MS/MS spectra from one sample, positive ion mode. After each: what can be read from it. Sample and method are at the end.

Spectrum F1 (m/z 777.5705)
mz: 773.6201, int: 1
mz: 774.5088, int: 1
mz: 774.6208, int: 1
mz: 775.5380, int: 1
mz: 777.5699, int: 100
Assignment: Ion formula probably C40H82NaO12+. This ion alone may not settle the call. tR 493 s.

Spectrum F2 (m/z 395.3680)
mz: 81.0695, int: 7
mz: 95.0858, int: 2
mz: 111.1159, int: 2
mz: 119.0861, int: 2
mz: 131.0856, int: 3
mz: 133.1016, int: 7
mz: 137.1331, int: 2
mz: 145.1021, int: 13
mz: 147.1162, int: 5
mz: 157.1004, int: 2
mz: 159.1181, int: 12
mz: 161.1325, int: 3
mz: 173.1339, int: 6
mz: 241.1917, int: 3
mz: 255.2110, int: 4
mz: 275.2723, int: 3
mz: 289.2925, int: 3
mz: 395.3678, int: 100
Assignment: The ion is C29H47+. This scan alone may not settle the call. tR 493 s.
Peak assignments: 395.3678 = C29H47+ (precursor) | 255.2110 = C19H27+ (C10H20 lost) | 173.1339 = C13H17+ | 161.1325 = C12H17+ | 159.1181 = C12H15+ | 147.1162 = C11H15+ | 145.1021 = C11H13+ | 137.1331 = C10H17+ | 133.1016 = C10H13+ | 131.0856 = C10H11+ | 119.0861 = C9H11+ | 95.0858 = C7H11+ | 81.0695 = C6H9+

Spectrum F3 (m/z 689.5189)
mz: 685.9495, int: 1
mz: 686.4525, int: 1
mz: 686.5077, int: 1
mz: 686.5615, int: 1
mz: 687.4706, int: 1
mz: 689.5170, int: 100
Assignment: Ion formula probably C36H74NaO10+. This ion alone may not settle the call. tR 496 s.

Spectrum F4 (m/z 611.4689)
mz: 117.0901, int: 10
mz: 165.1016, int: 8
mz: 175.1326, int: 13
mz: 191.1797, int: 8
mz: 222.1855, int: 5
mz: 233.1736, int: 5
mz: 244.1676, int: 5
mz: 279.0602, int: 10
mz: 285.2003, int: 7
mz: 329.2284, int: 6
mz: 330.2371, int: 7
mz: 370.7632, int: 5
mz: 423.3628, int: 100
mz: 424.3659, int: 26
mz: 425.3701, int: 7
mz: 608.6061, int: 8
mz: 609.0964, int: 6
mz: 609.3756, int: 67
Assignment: Ion formula probably C39H63O5+. This scan alone may not settle the call. tR 513 s.

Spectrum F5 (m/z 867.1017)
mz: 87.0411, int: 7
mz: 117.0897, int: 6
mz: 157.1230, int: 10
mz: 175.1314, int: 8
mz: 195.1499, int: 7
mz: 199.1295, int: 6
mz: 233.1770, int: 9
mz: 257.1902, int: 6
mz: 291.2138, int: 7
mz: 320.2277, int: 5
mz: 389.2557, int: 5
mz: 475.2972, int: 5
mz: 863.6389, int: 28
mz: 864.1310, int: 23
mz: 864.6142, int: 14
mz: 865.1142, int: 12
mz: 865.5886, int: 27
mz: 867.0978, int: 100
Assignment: Small ions: 157.1230 C9H17O2+. tR 514 s.

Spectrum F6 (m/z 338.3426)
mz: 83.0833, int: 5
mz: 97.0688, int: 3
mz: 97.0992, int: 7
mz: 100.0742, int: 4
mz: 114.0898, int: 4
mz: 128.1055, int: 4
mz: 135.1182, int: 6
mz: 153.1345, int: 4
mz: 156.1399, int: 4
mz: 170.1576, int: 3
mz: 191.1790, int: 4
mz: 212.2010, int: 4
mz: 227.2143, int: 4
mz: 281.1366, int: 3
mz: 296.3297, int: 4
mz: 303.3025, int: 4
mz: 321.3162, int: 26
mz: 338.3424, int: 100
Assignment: Probably FA 22:1 amide, C22H43NO, as [M+H]+. tR 493 s.

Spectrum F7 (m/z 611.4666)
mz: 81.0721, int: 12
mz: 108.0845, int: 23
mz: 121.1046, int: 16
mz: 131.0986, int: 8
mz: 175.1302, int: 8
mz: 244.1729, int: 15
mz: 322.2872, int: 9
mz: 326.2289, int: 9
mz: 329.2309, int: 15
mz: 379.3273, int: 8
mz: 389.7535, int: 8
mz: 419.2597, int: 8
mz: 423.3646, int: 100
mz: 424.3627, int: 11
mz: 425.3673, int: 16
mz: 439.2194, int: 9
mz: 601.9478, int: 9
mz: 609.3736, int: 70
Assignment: Ion formula probably C39H63O5+. This scan alone may not settle the call. Some main peaks are unassigned, so the spectrum may be mixed. tR 514 s.

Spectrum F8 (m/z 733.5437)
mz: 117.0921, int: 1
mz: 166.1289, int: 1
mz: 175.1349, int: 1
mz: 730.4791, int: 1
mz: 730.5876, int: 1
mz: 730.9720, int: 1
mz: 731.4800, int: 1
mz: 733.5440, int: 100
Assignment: The ion is C38H78NaO11+. This ion alone may not settle the call. tR 493 s.

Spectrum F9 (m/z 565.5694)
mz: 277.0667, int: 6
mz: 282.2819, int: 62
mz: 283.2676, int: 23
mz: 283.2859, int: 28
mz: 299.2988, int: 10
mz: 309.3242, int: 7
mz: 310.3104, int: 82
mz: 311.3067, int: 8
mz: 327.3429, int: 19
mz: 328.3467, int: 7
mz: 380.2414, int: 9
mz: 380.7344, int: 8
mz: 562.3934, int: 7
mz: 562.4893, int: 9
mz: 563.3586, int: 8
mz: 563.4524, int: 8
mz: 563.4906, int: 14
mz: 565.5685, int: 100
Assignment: Ion formula probably C36H73N2O2+. This scan alone may not settle the call. tR 525 s.

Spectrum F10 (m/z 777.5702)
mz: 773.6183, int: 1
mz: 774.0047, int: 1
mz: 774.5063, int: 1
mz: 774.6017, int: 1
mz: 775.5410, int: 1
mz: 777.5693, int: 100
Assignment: The ion is C40H82NaO12+. This ion alone may not settle the call. tR 491 s.

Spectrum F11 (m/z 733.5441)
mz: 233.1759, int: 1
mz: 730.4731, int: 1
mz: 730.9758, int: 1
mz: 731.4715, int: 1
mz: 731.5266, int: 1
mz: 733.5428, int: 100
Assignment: Ion formula probably C38H78NaO11+. This ion alone may not settle the call. tR 494 s.

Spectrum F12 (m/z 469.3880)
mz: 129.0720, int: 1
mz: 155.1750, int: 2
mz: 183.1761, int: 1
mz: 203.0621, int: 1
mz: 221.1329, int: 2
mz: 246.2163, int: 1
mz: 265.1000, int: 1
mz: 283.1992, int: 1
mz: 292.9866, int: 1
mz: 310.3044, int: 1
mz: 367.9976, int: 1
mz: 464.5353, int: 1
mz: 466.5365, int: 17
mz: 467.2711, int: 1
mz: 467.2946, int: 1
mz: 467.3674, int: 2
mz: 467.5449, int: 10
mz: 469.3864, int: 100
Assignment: Ion formula probably C26H54NaO5+. This ion alone may not settle the call. tR 503 s.

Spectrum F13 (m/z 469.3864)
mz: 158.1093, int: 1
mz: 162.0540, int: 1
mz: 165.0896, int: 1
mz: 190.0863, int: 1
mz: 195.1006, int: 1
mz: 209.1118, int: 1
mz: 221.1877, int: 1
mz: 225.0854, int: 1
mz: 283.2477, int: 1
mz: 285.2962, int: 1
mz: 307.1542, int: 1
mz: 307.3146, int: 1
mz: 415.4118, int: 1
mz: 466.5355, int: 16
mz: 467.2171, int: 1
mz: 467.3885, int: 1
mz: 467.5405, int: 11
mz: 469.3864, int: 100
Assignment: Ion formula probably C26H54NaO5+. This ion alone may not settle the call. tR 504 s.

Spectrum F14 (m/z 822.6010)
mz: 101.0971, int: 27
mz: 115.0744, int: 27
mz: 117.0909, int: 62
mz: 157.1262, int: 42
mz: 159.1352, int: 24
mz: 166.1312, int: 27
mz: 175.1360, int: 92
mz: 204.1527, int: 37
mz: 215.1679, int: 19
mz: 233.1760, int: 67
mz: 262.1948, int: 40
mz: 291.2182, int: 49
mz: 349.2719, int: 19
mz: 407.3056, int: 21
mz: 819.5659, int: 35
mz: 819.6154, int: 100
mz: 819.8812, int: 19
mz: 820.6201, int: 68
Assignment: Ion formula probably C47H85NO8P+. This scan alone may not settle the call. tR 520 s.

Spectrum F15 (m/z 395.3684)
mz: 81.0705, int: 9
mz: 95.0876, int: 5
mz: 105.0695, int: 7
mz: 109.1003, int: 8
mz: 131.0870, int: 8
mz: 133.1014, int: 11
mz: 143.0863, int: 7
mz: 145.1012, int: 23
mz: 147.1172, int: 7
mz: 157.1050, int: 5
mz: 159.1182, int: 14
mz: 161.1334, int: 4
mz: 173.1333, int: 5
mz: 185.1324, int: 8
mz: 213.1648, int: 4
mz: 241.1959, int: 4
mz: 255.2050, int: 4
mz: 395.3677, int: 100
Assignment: Ion formula probably C29H47+. tR 492 s.
Peak assignments: 395.3677 = C29H47+ (precursor) | 241.1959 = C18H25+ (C11H22 lost) | 213.1648 = C16H21+ (C13H26 lost) | 185.1324 = C14H17+ | 173.1333 = C13H17+ | 161.1334 = C12H17+ | 159.1182 = C12H15+ | 147.1172 = C11H15+ | 145.1012 = C11H13+ | 143.0863 = C11H11+ | 133.1014 = C10H13+ | 105.0695 = C8H9+ | 81.0705 = C6H9+
Chance of each structure: Ikshusterol, CCC(CCC(C)C1CCC2C3C(O)C=C4CC(O)CCC4(C)C3CCC12C)C(C)C as [M+H-2H2O]+, p=0.19 | Stigmast-4-ene-3,6-diol, CCC(CCC(C)C1CCC2C3CC(O)C4=CC(O)CCC4(C)C3CCC12C)C(C)C as [M+H-2H2O]+, p=0.04 | CCC(CCC(C)C1CCC2C3C=CC4=CC=CCC4(C)C3CCC12C)C(C)C as [M+H]+, p=0.04 | none of these, p=0.73

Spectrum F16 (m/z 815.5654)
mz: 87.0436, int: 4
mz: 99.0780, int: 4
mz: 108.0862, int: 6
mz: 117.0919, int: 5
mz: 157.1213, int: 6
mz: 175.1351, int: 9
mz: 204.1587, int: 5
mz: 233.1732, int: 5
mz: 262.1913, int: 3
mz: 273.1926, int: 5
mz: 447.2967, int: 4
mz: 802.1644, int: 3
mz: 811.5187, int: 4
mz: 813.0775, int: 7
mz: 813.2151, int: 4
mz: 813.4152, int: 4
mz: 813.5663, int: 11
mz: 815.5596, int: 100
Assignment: Small ions: 117.0919 C6H13O2+, 87.0436 C4H7O2+. tR 508 s.

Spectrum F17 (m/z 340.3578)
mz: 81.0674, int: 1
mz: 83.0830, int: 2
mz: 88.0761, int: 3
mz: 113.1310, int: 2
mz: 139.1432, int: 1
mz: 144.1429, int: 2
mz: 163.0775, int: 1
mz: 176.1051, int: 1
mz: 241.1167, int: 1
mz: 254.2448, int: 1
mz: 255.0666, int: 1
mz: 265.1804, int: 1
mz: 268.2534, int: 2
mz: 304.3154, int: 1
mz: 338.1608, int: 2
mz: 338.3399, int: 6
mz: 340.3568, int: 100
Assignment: Ion formula probably C22H46NO+. This scan alone may not settle the call. tR 507 s.

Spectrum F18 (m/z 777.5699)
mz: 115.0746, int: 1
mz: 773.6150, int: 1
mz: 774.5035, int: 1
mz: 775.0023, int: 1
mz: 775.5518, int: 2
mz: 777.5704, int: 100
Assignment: Ion formula probably C40H82NaO12+. This ion alone may not settle the call. tR 494 s.

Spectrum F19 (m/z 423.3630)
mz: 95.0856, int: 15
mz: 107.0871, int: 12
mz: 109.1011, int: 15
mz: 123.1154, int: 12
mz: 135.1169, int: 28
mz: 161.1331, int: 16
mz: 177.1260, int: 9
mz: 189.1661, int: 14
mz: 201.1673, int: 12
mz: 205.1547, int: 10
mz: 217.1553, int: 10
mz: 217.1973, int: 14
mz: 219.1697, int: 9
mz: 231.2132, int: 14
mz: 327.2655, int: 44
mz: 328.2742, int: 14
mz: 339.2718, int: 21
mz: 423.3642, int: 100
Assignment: The ion is C30H47O+. This scan alone may not settle the call. tR 491 s.

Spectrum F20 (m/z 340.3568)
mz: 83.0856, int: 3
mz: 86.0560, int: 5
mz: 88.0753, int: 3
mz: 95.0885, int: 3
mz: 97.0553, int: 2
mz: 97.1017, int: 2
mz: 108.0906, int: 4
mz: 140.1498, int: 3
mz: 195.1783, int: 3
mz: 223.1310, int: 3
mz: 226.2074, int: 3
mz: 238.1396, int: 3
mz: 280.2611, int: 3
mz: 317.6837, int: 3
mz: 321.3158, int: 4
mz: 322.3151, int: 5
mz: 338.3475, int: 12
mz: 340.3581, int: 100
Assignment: Ion formula probably C22H46NO+. This scan alone may not settle the call. tR 508 s.

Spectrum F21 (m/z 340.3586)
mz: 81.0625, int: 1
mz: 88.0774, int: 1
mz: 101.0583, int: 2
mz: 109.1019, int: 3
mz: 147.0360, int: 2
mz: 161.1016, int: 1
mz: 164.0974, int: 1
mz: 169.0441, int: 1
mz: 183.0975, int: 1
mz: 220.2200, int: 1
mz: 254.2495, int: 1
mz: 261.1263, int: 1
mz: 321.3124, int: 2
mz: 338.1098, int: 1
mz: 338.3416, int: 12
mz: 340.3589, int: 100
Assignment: Ion formula probably C22H46NO+. This scan alone may not settle the call. tR 505 s.

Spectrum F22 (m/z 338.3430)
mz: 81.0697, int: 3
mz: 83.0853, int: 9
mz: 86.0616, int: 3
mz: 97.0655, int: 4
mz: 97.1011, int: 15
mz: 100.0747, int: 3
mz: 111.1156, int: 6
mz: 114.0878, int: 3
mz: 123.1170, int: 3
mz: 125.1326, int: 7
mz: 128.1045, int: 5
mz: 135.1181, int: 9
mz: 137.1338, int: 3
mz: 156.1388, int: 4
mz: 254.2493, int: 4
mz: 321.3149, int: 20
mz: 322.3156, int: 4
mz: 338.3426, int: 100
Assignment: Tentatively the lipid FA 22:1 amide (C22H43NO, [M+H]+). tR 493 s.
Peak assignments: 338.3426 = C22H44NO+ (precursor) | 321.3149 = C22H41O+ (NH3 lost) | 254.2493 = C16H32NO+ (C6H12 lost) | 156.1388 = C9H18NO+ (C13H26 lost) | 137.1338 = C10H17+ | 135.1181 = C10H15+ | 125.1326 = C9H17+ | 123.1170 = C9H15+ | 97.1011 = C7H13+ | 97.0655 = C6H9O+ | 83.0853 = C6H11+ | 81.0697 = C6H9+

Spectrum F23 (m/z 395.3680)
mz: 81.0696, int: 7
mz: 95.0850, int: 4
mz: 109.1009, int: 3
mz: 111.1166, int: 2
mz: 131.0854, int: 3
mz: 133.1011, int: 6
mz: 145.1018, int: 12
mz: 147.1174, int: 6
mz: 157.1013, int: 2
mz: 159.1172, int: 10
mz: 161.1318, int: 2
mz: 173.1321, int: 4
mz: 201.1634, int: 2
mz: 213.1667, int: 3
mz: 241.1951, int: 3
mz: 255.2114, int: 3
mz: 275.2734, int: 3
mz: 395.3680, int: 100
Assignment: Ion formula probably C29H47+. tR 494 s.
Peak assignments: 395.3680 = C29H47+ (precursor) | 275.2734 = C20H35+ (C9H12 lost) | 255.2114 = C19H27+ (C10H20 lost) | 241.1951 = C18H25+ (C11H22 lost) | 201.1634 = C15H21+ (C14H26 lost) | 173.1321 = C13H17+ | 159.1172 = C12H15+ | 157.1013 = C12H13+ | 147.1174 = C11H15+ | 145.1018 = C11H13+ | 133.1011 = C10H13+ | 131.0854 = C10H11+ | 111.1166 = C8H15+ | 109.1009 = C8H13+ | 95.0850 = C7H11+ | 81.0696 = C6H9+
Chance of each structure: Ikshusterol, CCC(CCC(C)C1CCC2C3C(O)C=C4CC(O)CCC4(C)C3CCC12C)C(C)C as [M+H-2H2O]+, p=0.19 | Stigmast-4-ene-3,6-diol, CCC(CCC(C)C1CCC2C3CC(O)C4=CC(O)CCC4(C)C3CCC12C)C(C)C as [M+H-2H2O]+, p=0.04 | CCC(CCC(C)C1CCC2C3C=CC4=CC=CCC4(C)C3CCC12C)C(C)C as [M+H]+, p=0.04 | none of these, p=0.73

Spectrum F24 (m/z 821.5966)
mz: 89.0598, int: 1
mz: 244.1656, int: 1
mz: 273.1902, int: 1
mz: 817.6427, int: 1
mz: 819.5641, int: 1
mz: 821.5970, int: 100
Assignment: Ion formula probably C42H86NaO13+. This ion alone may not settle the call. tR 492 s.

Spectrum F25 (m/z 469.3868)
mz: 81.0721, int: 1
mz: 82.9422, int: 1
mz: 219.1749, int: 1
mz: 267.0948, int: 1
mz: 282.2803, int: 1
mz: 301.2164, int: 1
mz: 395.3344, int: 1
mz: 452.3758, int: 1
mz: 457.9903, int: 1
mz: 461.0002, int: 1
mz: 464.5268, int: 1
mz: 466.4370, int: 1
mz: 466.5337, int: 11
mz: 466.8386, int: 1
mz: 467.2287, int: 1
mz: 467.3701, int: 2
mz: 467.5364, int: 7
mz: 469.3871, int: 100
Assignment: Ion formula probably C26H54NaO5+. This ion alone may not settle the call. tR 501 s.
